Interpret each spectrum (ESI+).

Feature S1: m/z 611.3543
(115.087 94); (215.128 40) C11H19O4+; (323.087 184) C10H21NaO8P+; (367.114 94) C12H25NaO9P+; (399.310 52) C21H44NaO5+; (411.140 71) C14H29NaO10P+; (443.335 268) C23H48NaO6+; (487.363 164) C25H52NaO7+; (531.387 312) C27H56NaO8+ (HPO3 lost); (611.355 999) C27H57NaO11P+ (precursor)
Likely formula C27H57O11P ([M+Na]+, ion C27H57NaO11P+). Class: Organic phosphoric acids and derivatives. This ion alone may not settle the call. (p = 0.71). Retention 609 s.

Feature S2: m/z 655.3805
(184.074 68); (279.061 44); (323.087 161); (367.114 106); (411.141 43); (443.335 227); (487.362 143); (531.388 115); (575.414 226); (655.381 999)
Precursor loses HPO3 to 575.414. Formula candidates: C29H61NaO12P+ (score 0.13, explains 100%). Retention 610 s.

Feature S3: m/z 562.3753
(86.097 47) C5H12N+; (104.107 999) C5H14NO+; (132.102 220) C6H14NO2+; (178.108 54) C7H16NO4+; (562.376 552) C32H52NO7+ (precursor)
[M+H]+ of C32H51NO7; a weak lead is LDGCC 22:6, CCC=CCC=CCC=CCC=CCC=CCC=CCCC(=O)OCC(O)COC(OCC[N+](C)(C)C)C(=O)[O-] or something close to it. Class: Glycerolipids. (p = 0.67). Retention 611 s.
Ranked candidates for C32H51NO7 [M+H]+: 0.67 LDGCC 22:6, CCC=CCC=CCC=CCC=CCC=CCC=CCCC(=O)OCC(O)COC(OCC[N+](C)(C)C)C(=O)[O-]; 0.03 CCC=CCC=CCC=CCC=CCC=CCC=CCCC(=O)OC(CO)COC(OCC[N+](C)(C)C)C(=O)[O-] (in silico); 0.30 other

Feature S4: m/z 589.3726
(85.101 260) C6H13+; (89.060 547) C4H9O2+; (98.984 87) H4O4P+; (125.000 999) C2H6O4P+; (133.086 343); (169.026 365) C4H10O5P+; (213.053 92) C6H14O6P+; (257.079 77) C8H18O7P+; (407.168 174) C14H32O11P+; (589.376 414) C27H58O11P+ (precursor)
Likely formula C27H57O11P ([M+H]+, ion C27H58O11P+). Class: Organic phosphoric acids and derivatives. (p = 0.79). Retention 612 s.
Ranked candidates for C27H57O11P [M+H]+: 0.06 CCCCCCCCCCCCCOCCOCCOCCOCCOCCOCCOCCOP(=O)(O)O (in silico); 0.04 CC(C)CCCCCCCCCCOCCOCCOCCOCCOCCOCCOCCOP(=O)(O)O (in silico); 0.90 other

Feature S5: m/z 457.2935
(85.101 162) C6H13+; (89.060 952) C4H9O2+; (98.984 126) H4O4P+; (125.000 601) C2H6O4P+; (133.086 310); (169.026 275) C4H10O5P+; (177.112 202); (187.037 69) C4H12O6P+; (275.090 999) C8H20O8P+; (457.294 205) C21H46O8P+ (precursor)
[M+H]+ of C21H45O8P; a weak lead is CCCCCCCCCCCCCOCCOCCOCCOCCOP(=O)(O)O or something close to it. Class: Organic phosphoric acids and derivatives. (p = 0.51). Retention 613 s.
Ranked candidates for C21H45O8P [M+H]+: 0.32 CCCCCCCCCCCCCOCCOCCOCCOCCOP(=O)(O)O; 0.03 CC(C)CCCCCCCCCCOCCOCCOCCOCCOP(=O)(O)O (in silico); 0.65 other

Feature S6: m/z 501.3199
(85.101 223) C6H13+; (89.060 724) C4H9O2+; (98.984 115) H4O4P+; (125.000 999) C2H6O4P+; (133.086 602); (169.026 401) C4H10O5P+; (213.052 96) C6H14O6P+; (257.079 72) C8H18O7P+; (319.116 649) C10H24O9P+; (501.320 441) C23H50O9P+ (precursor)
[M+H]+ of C23H49O9P; a weak lead is CCCCCCCCCCCCCOCCOCCOCCOCCOCCOP(=O)(O)O or something close to it. Class: Organic phosphoric acids and derivatives. (p = 0.51). Retention 613 s.
Ranked candidates for C23H49O9P [M+H]+: 0.21 CCCCCCCCCCCCCOCCOCCOCCOCCOCCOP(=O)(O)O; 0.79 other

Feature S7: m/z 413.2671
(85.101 137) C6H13+; (89.060 822) C4H9O2+; (98.984 111) H4O4P+; (115.076 217) C6H11O2+; (125.000 291) C2H6O4P+; (133.086 659); (169.026 112) C4H10O5P+; (187.037 59) C4H12O6P+; (231.063 999) C6H16O7P+; (413.268 177) C19H42O7P+ (precursor)
[M+H]+ of C19H41O7P; a weak lead is 2-[2-(2-tridecoxyethoxy)ethoxy]ethyl dihydrogen phosphate, CCCCCCCCCCCCCOCCOCCOCCOP(=O)(O)O or something close to it. Class: Organic phosphoric acids and derivatives. (p = 0.51). Retention 614 s.
Ranked candidates for C19H41O7P [M+H]+: 0.37 2-[2-(2-tridecoxyethoxy)ethoxy]ethyl dihydrogen phosphate, CCCCCCCCCCCCCOCCOCCOCCOP(=O)(O)O; 0.23 CC(C)CCCCCCCCCCOCCOCCOCCOP(=O)(O)O; 0.03 CCCCCCCCCCCCCOP(=O)(O)OCCOCCOCCO; 0.37 other

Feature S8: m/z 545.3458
(85.101 228) C6H13+; (89.060 536) C4H9O2+; (98.984 95) H4O4P+; (125.000 999) C2H6O4P+; (133.086 292); (169.026 385) C4H10O5P+; (177.112 102); (213.053 99) C6H14O6P+; (363.142 322) C12H28O10P+; (545.343 401) C25H54O10P+ (precursor)
[M+H]+ of C25H53O10P; a weak lead is CCCCCCCCCCCCCOCCOCCOCCOCCOCCOCCOP(=O)(O)O or something close to it. Class: Organic phosphoric acids and derivatives. (p = 0.51). Retention 614 s.
Ranked candidates for C25H53O10P [M+H]+: 0.18 CCCCCCCCCCCCCOCCOCCOCCOCCOCCOCCOP(=O)(O)O; 0.08 CC(C)CCCCCCCCCCOCCOCCOCCOCCOCCOCCOP(=O)(O)O; 0.74 other

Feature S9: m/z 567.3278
(184.074 25); (287.147 42) C12H24NaO6+; (323.087 72) C10H21NaO8P+; (367.113 240) C12H25NaO9P+; (399.309 30) C21H44NaO5+; (425.325 47) C23H46NaO5+; (443.335 82) C23H48NaO6+; (487.362 718) C25H52NaO7+ (HPO3 lost); (549.317 40) C25H51NaO9P+ (H2O lost); (567.328 999) C25H53NaO10P+ (precursor)
Ion formula probably C25H53NaO10P+. (p = 0.68). Retention 615 s.
Ranked candidates for C25H53O10P [M+Na]+: 0.33 CCCCCCCCCCCCCOCCOCCOCCOCCOCCOCCOP(=O)(O)O; 0.05 CC(C)CCCCCCCCCCOCCOCCOCCOCCOCCOCCOP(=O)(O)O; 0.62 other

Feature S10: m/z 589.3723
(85.101 202) C6H13+; (89.060 434) C4H9O2+; (98.984 77) H4O4P+; (125.000 999) C2H6O4P+; (133.086 273); (169.026 375) C4H10O5P+; (213.053 96) C6H14O6P+; (257.079 88) C8H18O7P+; (407.168 193) C14H32O11P+; (589.374 317) C27H58O11P+ (precursor)
Likely formula C27H57O11P ([M+H]+, ion C27H58O11P+). (p = 0.79). Retention 618 s.
Ranked candidates for C27H57O11P [M+H]+: 0.06 CCCCCCCCCCCCCOCCOCCOCCOCCOCCOCCOCCOP(=O)(O)O (in silico); 0.04 CC(C)CCCCCCCCCCOCCOCCOCCOCCOCCOCCOCCOP(=O)(O)O (in silico); 0.90 other

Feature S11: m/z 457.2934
(85.101 179) C6H13+; (89.060 999) C4H9O2+; (98.984 140) H4O4P+; (125.000 689) C2H6O4P+; (133.086 341); (169.026 308) C4H10O5P+; (177.112 213); (231.063 78) C6H16O7P+; (275.089 968) C8H20O8P+; (457.294 245) C21H46O8P+ (precursor)
[M+H]+ of C21H45O8P; a weak lead is CCCCCCCCCCCCCOCCOCCOCCOCCOP(=O)(O)O or something close to it. Class: Organic phosphoric acids and derivatives. (p = 0.51). Retention 619 s.
Ranked candidates for C21H45O8P [M+H]+: 0.32 CCCCCCCCCCCCCOCCOCCOCCOCCOP(=O)(O)O; 0.03 CC(C)CCCCCCCCCCOCCOCCOCCOCCOP(=O)(O)O (in silico); 0.65 other

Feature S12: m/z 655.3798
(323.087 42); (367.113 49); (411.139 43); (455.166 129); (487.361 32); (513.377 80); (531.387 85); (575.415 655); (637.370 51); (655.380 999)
Formula candidates: C29H61NaO12P+ (score 0.43, explains 97%); C35H60O7PS+ (score 0.10, explains 100%). Retention 620 s.

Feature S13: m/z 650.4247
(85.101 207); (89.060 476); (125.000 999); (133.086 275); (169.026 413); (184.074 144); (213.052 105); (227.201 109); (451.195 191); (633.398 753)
Precursor loses NH3 to 633.398. Fragments with one fitting formula: 89.060 C4H9O2+, 85.101 C6H13+. Possible markers: 89.060 (polyethylene glycol unit). Formula candidates: C34H61NNaO9+ (score 0.40, explains 100%). Retention 620 s.

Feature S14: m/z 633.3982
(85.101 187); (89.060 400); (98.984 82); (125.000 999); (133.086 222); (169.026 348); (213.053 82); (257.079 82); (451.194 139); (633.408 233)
Fragments with one fitting formula: 89.060 C4H9O2+, 85.101 C6H13+. Possible markers: 89.060 (polyethylene glycol unit). Formula candidates: C34H58NaO9+ (score 0.30, explains 100%). Retention 621 s.

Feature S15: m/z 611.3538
(115.087 67); (323.087 31); (331.173 39) C14H28NaO7+; (367.114 48) C12H25NaO9P+; (411.140 212) C14H29NaO10P+; (469.351 75) C25H50NaO6+; (513.377 28); (531.388 799) C27H56NaO8+ (HPO3 lost); (593.343 57) C27H55NaO10P+ (H2O lost); (611.354 999) C27H57NaO11P+ (precursor)
Ion formula probably C27H57NaO11P+. (p = 0.60). Retention 625 s.
Ranked candidates for C27H57O11P [M+Na]+: 0.14 CCCCCCCCCCCCCOCCOCCOCCOCCOCCOCCOCCOP(=O)(O)O (in silico); 0.86 other

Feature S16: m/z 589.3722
(85.101 162) C6H13+; (89.060 476) C4H9O2+; (98.984 90) H4O4P+; (125.000 999) C2H6O4P+; (133.086 269); (169.026 360) C4H10O5P+; (213.053 86) C6H14O6P+; (257.079 87) C8H18O7P+; (407.168 203) C14H32O11P+; (589.374 325) C27H58O11P+ (precursor)
Likely formula C27H57O11P ([M+H]+, ion C27H58O11P+). Class: Organic phosphoric acids and derivatives. (p = 0.79). Retention 630 s.
Ranked candidates for C27H57O11P [M+H]+: 0.06 CCCCCCCCCCCCCOCCOCCOCCOCCOCCOCCOCCOP(=O)(O)O (in silico); 0.04 CC(C)CCCCCCCCCCOCCOCCOCCOCCOCCOCCOCCOP(=O)(O)O (in silico); 0.90 other

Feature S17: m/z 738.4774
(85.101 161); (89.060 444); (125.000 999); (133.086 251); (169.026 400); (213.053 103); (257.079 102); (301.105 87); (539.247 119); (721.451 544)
Precursor loses NH3 to 721.451. Fragments with one fitting formula: 89.060 C4H9O2+, 85.101 C6H13+. Possible markers: 89.060 (polyethylene glycol unit). Formula candidates: C38H69NNaO11+ (score 0.41, explains 100%). Retention 630 s.

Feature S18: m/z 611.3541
(103.039 44) C4H7O3+; (115.087 171); (227.201 334) C14H27O2+; (351.302 49); (367.113 49) C12H25NaO9P+; (411.140 186) C14H29NaO10P+; (469.351 73) C25H50NaO6+; (531.388 748) C27H56NaO8+ (HPO3 lost); (593.344 52) C27H55NaO10P+ (H2O lost); (611.354 999) C27H57NaO11P+ (precursor)
Likely formula C27H57O11P ([M+Na]+, ion C27H57NaO11P+). Class: Organic phosphoric acids and derivatives. This ion alone may not settle the call. (p = 0.74). Retention 631 s.

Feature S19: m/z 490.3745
(86.097 37); (104.107 999) C5H14NO+; (132.102 197) C6H14NO2+; (490.375 884) C26H52NO7+ (precursor)
[M+H]+ of C26H51NO7; probably LDGCC 16:0, CCCCCCCCCCCCCCCC(=O)OCC(O)COC(OCC[N+](C)(C)C)C(=O)[O-] or a near isomer. (p = 0.84). Retention 647 s.
Ranked candidates for C26H51NO7 [M+H]+: 0.84 LDGCC 16:0, CCCCCCCCCCCCCCCC(=O)OCC(O)COC(OCC[N+](C)(C)C)C(=O)[O-]; 0.16 other

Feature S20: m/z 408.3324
(85.101 397) C6H13+; (87.044 569) C4H7O2+; (89.060 203); (103.039 698) C4H7O3+; (103.076 213) C5H11O2+; (163.097 999) C7H15O4+; (191.092 332) C8H15O5+; (209.102 582) C8H17O6+; (227.201 164); (241.217 196)
[M+NH4]+ of C21H42O6; a weak lead is 2-[2-[2-(2-tridecoxyethoxy)ethoxy]ethoxy]acetic acid, CCCCCCCCCCCCCOCCOCCOCCOCC(=O)O or something close to it. (p = 0.52). Retention 649 s.
Ranked candidates for C21H42O6 [M+NH4]+: 0.52 2-[2-[2-(2-tridecoxyethoxy)ethoxy]ethoxy]acetic acid, CCCCCCCCCCCCCOCCOCCOCCOCC(=O)O; 0.14 tridecyl 2-[2-[2-(2-hydroxyethoxy)ethoxy]ethoxy]acetate, CCCCCCCCCCCCCOC(=O)COCCOCCOCCO; 0.34 other

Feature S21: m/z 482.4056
(85.101 203) C6H13+; (89.060 999); (99.117 25); (133.086 669); (177.112 209); (195.123 45) C8H19O5+; (227.201 72) C14H27O2+; (239.149 42) C10H23O6+; (283.176 407) C12H27O7+; (465.379 134) C25H53O7+ (NH3 lost)
Likely formula C25H52O7 ([M+NH4]+, ion C25H56NO7+). Class: Organooxygen compounds. (p = 0.87). Retention 656 s.
Ranked candidates for C25H52O7 [M+NH4]+: 0.27 CCCCCCCCCCCCCOCCOCCOCCOCCOCCOCCO; 0.08 CCCCCCCCCCCC(C)OCCOCCOCCOCCOCCOCCO (in silico); 0.65 other

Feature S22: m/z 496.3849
(85.101 210) C6H13+; (87.044 284) C4H7O2+; (89.060 627) C4H9O2+; (103.039 999) C4H7O3+; (103.076 153) C5H11O2+; (131.071 182) C6H11O3+; (133.086 388); (177.112 138); (227.201 228) C14H27O2+; (297.155 272) C12H25O8+
[M+NH4]+ of C25H50O8; a weak lead is CCCCCCCCCCCCCOCCOCCOCCOCCOCCOCC(=O)O or something close to it. Class: Carboxylic acids and derivatives. (p = 0.57). Retention 659 s.
Ranked candidates for C25H50O8 [M+NH4]+: 0.57 CCCCCCCCCCCCCOCCOCCOCCOCCOCCOCC(=O)O; 0.43 other

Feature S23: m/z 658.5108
(85.101 170) C6H13+; (87.044 91) C4H7O2+; (89.060 999) C4H9O2+; (117.091 64) C6H13O2+; (133.086 615); (177.113 193); (183.211 39); (227.201 214) C14H27O2+; (459.281 42) C20H43O11+; (641.484 46) C33H69O11+ (NH3 lost)
[M+NH4]+ of C33H68O11; a weak lead is C13-Alcohol-10-ethoxylate, CCCCCCCCCCCCCOCCOCCOCCOCCOCCOCCOCCOCCOCCOCCO or something close to it. Class: Organooxygen compounds. (p = 0.52). Retention 660 s.
Ranked candidates for C33H68O11 [M+NH4]+: 0.27 C13-Alcohol-10-ethoxylate, CCCCCCCCCCCCCOCCOCCOCCOCCOCCOCCOCCOCCOCCOCCO; 0.05 CC(C)CCCCCCCCCCOCCOCCOCCOCCOCCOCCOCCOCCOCCOCCO; 0.68 other

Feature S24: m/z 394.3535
(85.101 97) C6H13+; (89.060 614); (107.070 51) C4H11O3+; (133.086 344); (151.097 63) C6H15O4+; (177.112 74); (195.123 567) C8H19O5+; (227.201 999); (330.264 26); (377.327 141) C21H45O5+ (NH3 lost)
Likely formula C21H44O5 ([M+NH4]+, ion C21H48NO5+). Class: Organooxygen compounds. (p = 0.91). Retention 664 s.
Ranked candidates for C21H44O5 [M+NH4]+: 0.13 2-[2-[2-(2-tridecoxyethoxy)ethoxy]ethoxy]ethanol, CCCCCCCCCCCCCOCCOCCOCCOCCO; 0.06 2-[2-[2-(2-tridecan-7-yloxyethoxy)ethoxy]ethoxy]ethanol, CCCCCCC(CCCCCC)OCCOCCOCCOCCO; 0.04 CCCCCCCCCCCC(C)OCCOCCOCCOCCO (in silico); 0.77 other

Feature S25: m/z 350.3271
(85.101 129) C6H13+; (89.060 840); (107.070 63) C4H11O3+; (130.086 20); (133.086 181); (151.097 999) C6H15O4+; (227.201 85); (333.301 82) C19H41O4+ (NH3 lost)
[M+NH4]+ of C19H40O4; a weak lead is 2-[2-(2-tridecoxyethoxy)ethoxy]ethanol, CCCCCCCCCCCCCOCCOCCOCCO or something close to it. Class: Organooxygen compounds. (p = 0.56). Retention 665 s.
Ranked candidates for C19H40O4 [M+NH4]+: 0.56 2-[2-(2-tridecoxyethoxy)ethoxy]ethanol, CCCCCCCCCCCCCOCCOCCOCCO; 0.07 2-[2-[2-(11-methyldodecoxy)ethoxy]ethoxy]ethanol, CC(C)CCCCCCCCCCOCCOCCOCCO; 0.37 other

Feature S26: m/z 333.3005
(85.101 184) C6H13+; (89.060 999); (91.054 62) C7H7+; (92.058 23); (107.070 67) C4H11O3+; (130.086 31); (133.086 167); (151.097 511) C6H15O4+; (227.201 39); (333.303 152) C19H41O4+ (precursor)
[M+H]+ of C19H40O4; a weak lead is 2-[2-(2-tridecoxyethoxy)ethoxy]ethanol, CCCCCCCCCCCCCOCCOCCOCCO or something close to it. Class: Organooxygen compounds. (p = 0.62). Retention 665 s.
Ranked candidates for C19H40O4 [M+H]+: 0.62 2-[2-(2-tridecoxyethoxy)ethoxy]ethanol, CCCCCCCCCCCCCOCCOCCOCCO; 0.04 2-[2-[2-(11-methyldodecoxy)ethoxy]ethoxy]ethanol, CC(C)CCCCCCCCCCOCCOCCOCCO; 0.34 other

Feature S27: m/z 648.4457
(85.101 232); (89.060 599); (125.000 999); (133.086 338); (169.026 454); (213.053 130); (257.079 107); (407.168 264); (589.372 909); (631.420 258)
Precursor loses NH3 to 631.420, C3H9N to 589.372. Fragments with one fitting formula: 89.060 C4H9O2+, 85.101 C6H13+. Possible markers: 89.060 (polyethylene glycol unit). Formula candidates: C35H63NNaO8+ (score 0.37, explains 100%). Retention 667 s.

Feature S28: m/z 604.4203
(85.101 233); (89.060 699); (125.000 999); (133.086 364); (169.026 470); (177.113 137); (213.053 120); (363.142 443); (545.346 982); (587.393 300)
Precursor loses NH3 to 587.393, C3H9N to 545.346. Fragments with one fitting formula: 89.060 C4H9O2+, 85.101 C6H13+. Possible markers: 89.060 (polyethylene glycol unit). Formula candidates: C33H59NNaO7+ (score 0.13, explains 98%). Retention 668 s.

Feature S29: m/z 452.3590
(85.101 138) C6H13+; (87.044 77) C4H7O2+; (89.060 326) C4H9O2+; (103.076 74) C5H11O2+; (117.055 999) C5H9O3+; (133.086 115); (149.023 44); (161.081 79) C7H13O4+; (227.201 97) C14H27O2+; (267.145 81) C11H23O7+
[M+NH4]+ of C23H46O7; a weak lead is CCCCCCCCCCCCOCCOCCOCCOCCOCC(=O)OC or something close to it. Class: Carboxylic acids and derivatives. (p = 0.60). Retention 669 s.
Ranked candidates for C23H46O7 [M+NH4]+: 0.60 CCCCCCCCCCCCOCCOCCOCCOCCOCC(=O)OC; 0.40 other

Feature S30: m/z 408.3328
(85.101 82) C6H13+; (87.044 43) C4H7O2+; (89.060 152); (103.076 26); (117.055 999) C5H9O3+; (147.102 23); (161.081 34); (163.097 62) C7H15O4+; (223.118 145) C9H19O6+; (257.248 37)
[M+NH4]+ of C21H42O6; probably methyl 2-[2-[2-(2-dodecoxyethoxy)ethoxy]ethoxy]acetate, CCCCCCCCCCCCOCCOCCOCCOCC(=O)OC or a near isomer. (p = 0.73). Retention 670 s.
Ranked candidates for C21H42O6 [M+NH4]+: 0.73 methyl 2-[2-[2-(2-dodecoxyethoxy)ethoxy]ethoxy]acetate, CCCCCCCCCCCCOCCOCCOCCOCC(=O)OC; 0.27 other

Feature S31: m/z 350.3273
(85.101 218) C6H13+; (89.060 999); (107.071 71) C4H11O3+; (121.101 27); (130.086 28); (133.086 287); (151.097 984) C6H15O4+; (227.201 327); (289.203 28); (333.301 124) C19H41O4+ (NH3 lost)
[M+NH4]+ of C19H40O4; a weak lead is 2-[2-(2-tridecoxyethoxy)ethoxy]ethanol, CCCCCCCCCCCCCOCCOCCOCCO or something close to it. (p = 0.63). Retention 671 s.
Ranked candidates for C19H40O4 [M+NH4]+: 0.63 2-[2-(2-tridecoxyethoxy)ethoxy]ethanol, CCCCCCCCCCCCCOCCOCCOCCO; 0.37 other

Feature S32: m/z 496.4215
(83.086 37); (85.101 169) C6H13+; (89.060 999); (97.101 51) C7H13+; (117.091 29); (133.086 521); (177.112 171); (283.176 130) C12H27O7+; (285.279 68); (479.395 175) C26H55O7+ (NH3 lost)
[M+NH4]+ of C26H54O7; a weak lead is 3,6,9,12,15,18-Hexaoxadotriacontan-1-ol, CCCCCCCCCCCCCCOCCOCCOCCOCCOCCOCCO or something close to it. Class: Organooxygen compounds. (p = 0.52). Retention 681 s.
Ranked candidates for C26H54O7 [M+NH4]+: 0.46 3,6,9,12,15,18-Hexaoxadotriacontan-1-ol, CCCCCCCCCCCCCCOCCOCCOCCOCCOCCOCCO; 0.54 other

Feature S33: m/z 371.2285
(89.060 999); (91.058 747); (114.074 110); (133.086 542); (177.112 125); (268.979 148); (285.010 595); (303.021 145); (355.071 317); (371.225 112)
[M+H]+ of C16H34O9, probably Octaethylene glycol, OCCOCCOCCOCCOCCOCCOCCOCCO. Some main peaks are unassigned, so the spectrum may be mixed. Retention 690 s.

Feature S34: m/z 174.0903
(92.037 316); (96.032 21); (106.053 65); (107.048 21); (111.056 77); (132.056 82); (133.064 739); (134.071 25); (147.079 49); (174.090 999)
Fragments with one fitting formula: 132.056 C7H6N3+. Retention 703 s.

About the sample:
Source given for the study: environmental samples
MS platform: Q Exactive
Preparation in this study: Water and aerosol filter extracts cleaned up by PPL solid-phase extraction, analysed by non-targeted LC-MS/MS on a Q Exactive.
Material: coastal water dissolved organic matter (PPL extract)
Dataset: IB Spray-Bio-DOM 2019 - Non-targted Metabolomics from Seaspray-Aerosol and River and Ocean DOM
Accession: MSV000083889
